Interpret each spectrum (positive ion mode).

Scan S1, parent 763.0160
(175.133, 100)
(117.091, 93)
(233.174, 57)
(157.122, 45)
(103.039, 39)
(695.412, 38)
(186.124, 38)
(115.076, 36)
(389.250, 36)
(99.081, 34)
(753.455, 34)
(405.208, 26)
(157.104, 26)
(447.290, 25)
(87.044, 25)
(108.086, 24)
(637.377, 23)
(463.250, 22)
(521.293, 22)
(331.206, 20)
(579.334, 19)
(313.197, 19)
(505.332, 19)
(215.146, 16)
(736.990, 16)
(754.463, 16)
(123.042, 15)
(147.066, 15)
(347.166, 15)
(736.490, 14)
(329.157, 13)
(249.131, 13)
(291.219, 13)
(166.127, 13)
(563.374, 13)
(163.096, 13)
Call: Small ions: 103.039 C4H7O3+, 87.044 C4H7O2+. tR 8.4 min.

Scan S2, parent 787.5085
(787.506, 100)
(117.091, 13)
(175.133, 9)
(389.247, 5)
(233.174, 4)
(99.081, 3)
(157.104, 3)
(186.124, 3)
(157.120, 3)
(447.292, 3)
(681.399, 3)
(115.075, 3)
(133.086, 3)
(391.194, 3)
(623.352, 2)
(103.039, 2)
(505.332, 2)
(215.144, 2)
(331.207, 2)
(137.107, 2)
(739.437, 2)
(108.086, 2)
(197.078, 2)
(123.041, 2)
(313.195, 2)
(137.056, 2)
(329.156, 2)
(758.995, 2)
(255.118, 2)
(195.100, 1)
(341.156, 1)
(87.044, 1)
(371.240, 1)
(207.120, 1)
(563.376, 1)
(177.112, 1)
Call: Small ions: 103.039 C4H7O3+, 87.044 C4H7O2+. tR 8.4 min.

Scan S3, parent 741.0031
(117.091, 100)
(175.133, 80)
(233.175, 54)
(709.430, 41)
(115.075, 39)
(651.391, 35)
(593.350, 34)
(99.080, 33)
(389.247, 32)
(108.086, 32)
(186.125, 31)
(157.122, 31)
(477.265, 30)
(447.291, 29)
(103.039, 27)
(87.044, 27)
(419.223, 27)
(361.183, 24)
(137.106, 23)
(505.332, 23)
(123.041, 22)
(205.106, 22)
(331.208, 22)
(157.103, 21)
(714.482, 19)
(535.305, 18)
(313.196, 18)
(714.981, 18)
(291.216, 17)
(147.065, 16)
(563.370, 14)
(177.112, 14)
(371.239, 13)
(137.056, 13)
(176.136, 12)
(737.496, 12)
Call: Small ions: 157.103 C12H13+, 103.039 C4H7O3+, 87.044 C4H7O2+. tR 8.4 min.

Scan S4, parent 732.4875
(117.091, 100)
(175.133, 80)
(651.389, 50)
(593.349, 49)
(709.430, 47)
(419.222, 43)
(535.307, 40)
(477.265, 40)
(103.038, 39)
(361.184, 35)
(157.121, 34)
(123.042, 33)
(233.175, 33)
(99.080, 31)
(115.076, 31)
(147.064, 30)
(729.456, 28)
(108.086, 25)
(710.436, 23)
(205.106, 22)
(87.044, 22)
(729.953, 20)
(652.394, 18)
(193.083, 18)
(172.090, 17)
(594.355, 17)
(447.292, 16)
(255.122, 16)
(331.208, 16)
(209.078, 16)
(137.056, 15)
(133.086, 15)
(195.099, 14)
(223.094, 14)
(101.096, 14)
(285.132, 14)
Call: Small ions: 103.038 C4H7O3+, 87.044 C4H7O2+. tR 8.4 min.

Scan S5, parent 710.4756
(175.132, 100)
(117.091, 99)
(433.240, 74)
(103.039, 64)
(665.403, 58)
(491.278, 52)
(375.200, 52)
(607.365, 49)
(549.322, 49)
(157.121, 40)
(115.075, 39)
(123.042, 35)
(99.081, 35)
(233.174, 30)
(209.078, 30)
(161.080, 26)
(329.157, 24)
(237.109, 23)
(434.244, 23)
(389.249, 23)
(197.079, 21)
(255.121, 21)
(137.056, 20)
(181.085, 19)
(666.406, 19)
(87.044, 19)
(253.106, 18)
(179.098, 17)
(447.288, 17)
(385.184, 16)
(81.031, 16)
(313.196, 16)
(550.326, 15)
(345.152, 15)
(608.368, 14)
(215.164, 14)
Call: Small ions: 103.039 C4H7O3+, 87.044 C4H7O2+. tR 8.5 min.

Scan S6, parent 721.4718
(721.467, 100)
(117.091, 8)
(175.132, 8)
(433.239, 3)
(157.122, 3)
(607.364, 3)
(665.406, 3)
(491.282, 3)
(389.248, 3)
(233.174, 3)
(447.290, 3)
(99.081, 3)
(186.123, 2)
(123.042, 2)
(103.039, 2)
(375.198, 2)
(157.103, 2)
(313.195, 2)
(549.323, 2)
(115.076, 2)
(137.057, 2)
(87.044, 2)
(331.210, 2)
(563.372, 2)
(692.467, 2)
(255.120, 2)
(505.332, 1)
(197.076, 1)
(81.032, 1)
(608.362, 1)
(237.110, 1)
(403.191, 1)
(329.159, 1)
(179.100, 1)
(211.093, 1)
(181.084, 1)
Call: Neutral losses: C4H8 to 665.406. Small ions: 157.103 C12H13+, 103.039 C4H7O3+, 87.044 C4H7O2+. tR 8.5 min.

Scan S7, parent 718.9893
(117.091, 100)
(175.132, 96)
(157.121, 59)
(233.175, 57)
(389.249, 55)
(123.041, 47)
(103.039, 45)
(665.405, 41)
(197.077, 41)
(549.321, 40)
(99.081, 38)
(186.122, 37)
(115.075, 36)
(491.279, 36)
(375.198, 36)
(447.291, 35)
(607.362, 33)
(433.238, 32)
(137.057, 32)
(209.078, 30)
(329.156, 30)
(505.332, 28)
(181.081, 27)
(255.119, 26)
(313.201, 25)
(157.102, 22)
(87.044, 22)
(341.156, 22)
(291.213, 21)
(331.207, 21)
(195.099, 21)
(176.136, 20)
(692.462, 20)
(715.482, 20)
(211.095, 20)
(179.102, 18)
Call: Small ions: 157.102 C12H13+, 103.039 C4H7O3+, 87.044 C4H7O2+. tR 8.5 min.

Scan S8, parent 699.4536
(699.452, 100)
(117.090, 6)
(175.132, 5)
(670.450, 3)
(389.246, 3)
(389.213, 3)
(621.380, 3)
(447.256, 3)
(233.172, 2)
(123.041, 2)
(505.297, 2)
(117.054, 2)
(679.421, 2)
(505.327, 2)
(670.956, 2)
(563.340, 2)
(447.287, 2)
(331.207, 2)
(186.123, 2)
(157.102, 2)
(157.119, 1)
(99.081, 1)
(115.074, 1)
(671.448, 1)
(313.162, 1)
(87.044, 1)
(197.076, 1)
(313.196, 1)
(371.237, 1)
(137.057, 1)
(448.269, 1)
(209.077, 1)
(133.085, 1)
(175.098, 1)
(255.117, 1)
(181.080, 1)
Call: Small ions: 157.102 C12H13+, 87.044 C4H7O2+. tR 8.5 min.

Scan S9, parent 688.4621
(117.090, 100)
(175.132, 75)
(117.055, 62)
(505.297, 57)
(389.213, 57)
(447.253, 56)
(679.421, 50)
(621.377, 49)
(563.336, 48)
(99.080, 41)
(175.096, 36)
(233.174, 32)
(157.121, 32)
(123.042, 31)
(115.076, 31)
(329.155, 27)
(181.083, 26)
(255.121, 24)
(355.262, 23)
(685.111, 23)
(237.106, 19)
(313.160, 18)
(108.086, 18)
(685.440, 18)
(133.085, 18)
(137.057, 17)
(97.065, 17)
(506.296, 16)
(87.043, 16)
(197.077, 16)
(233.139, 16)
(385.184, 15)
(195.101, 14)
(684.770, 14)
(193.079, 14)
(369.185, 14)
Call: Small ions: 117.055 C5H9O3+, 87.043 C4H7O2+. tR 8.5 min.

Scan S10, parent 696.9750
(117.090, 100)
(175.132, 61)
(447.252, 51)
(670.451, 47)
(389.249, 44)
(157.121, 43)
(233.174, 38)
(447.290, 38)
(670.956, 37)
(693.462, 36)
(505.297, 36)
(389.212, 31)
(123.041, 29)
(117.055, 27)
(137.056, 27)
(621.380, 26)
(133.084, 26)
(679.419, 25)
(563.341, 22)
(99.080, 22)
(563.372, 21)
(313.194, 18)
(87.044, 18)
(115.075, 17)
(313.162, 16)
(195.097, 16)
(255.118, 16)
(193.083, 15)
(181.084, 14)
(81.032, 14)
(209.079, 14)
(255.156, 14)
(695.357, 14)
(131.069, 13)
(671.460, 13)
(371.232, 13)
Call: Small ions: 117.055 C5H9O3+, 87.044 C4H7O2+. tR 8.5 min.

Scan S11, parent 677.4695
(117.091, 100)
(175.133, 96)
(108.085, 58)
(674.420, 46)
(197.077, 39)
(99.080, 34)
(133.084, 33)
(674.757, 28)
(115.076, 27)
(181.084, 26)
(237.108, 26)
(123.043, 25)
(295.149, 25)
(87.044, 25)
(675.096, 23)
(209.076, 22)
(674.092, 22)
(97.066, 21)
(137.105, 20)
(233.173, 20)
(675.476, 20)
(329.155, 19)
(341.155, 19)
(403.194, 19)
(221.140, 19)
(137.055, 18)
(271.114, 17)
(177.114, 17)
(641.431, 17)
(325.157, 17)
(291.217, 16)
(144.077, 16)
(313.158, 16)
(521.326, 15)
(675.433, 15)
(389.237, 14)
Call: Small ions: 144.077 C5H10N3O2+, 87.044 C4H7O2+. tR 8.5 min.

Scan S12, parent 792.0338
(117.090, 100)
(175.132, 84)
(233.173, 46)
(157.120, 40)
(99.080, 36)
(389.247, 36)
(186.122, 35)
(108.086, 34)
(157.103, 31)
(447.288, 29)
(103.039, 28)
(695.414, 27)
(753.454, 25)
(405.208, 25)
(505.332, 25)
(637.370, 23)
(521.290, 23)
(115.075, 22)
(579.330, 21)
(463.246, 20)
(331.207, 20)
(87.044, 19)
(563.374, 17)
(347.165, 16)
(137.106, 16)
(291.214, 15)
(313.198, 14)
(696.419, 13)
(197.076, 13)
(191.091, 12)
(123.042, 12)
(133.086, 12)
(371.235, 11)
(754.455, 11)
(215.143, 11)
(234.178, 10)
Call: Small ions: 103.039 C4H7O3+, 87.044 C4H7O2+. tR 8.6 min.

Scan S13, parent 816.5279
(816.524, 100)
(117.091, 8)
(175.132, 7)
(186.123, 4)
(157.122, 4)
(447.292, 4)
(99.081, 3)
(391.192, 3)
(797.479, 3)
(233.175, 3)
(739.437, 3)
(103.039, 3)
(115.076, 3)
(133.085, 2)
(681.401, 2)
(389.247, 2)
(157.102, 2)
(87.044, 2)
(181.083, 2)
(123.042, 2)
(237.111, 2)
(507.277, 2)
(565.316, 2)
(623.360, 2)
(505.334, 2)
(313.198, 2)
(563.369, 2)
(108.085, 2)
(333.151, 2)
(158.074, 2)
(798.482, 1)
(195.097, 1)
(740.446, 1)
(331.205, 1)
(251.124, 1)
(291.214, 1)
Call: Small ions: 157.102 C12H13+, 103.039 C4H7O3+, 87.044 C4H7O2+. tR 8.6 min.

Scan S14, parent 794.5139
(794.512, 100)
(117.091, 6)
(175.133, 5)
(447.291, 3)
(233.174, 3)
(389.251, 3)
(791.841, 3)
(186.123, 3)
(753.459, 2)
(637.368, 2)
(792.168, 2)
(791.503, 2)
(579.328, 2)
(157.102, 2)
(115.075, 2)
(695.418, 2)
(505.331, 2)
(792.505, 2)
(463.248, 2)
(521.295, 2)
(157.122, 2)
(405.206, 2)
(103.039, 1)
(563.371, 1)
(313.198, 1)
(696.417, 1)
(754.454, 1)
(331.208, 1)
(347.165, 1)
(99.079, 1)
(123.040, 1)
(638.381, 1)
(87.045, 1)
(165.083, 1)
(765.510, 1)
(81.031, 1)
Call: Small ions: 157.102 C12H13+, 103.039 C4H7O3+, 87.045 C4H7O2+. tR 8.6 min.

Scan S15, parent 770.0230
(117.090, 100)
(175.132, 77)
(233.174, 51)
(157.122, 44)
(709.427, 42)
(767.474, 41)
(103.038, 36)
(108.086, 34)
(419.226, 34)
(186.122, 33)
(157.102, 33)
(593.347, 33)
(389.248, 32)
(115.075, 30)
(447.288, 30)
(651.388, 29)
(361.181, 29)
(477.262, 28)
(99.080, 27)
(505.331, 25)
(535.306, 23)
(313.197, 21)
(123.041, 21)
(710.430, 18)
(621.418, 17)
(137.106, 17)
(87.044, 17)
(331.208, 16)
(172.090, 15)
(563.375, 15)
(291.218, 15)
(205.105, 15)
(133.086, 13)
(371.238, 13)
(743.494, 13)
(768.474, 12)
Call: Small ions: 157.102 C12H13+, 87.044 C4H7O2+. tR 8.6 min.

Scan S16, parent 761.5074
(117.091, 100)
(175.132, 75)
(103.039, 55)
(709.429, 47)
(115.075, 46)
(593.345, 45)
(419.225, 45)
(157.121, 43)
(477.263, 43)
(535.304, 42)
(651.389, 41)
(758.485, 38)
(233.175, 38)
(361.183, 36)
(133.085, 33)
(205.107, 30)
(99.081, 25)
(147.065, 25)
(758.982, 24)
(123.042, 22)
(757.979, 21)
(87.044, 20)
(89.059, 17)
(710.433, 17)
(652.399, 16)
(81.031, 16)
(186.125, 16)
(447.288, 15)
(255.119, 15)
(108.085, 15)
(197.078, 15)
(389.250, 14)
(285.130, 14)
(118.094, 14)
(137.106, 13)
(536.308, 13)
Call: Small ions: 103.039 C4H7O3+, 89.059 C4H9O2+, 87.044 C4H7O2+. tR 8.6 min.

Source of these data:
Organism or sample type: Mus musculus
MS platform: maXis
Preparation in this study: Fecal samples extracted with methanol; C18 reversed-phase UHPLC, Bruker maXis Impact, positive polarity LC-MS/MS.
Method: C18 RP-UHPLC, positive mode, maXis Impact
Material: feces
Extract: methanol
Data set: SEED Mouse Fecal
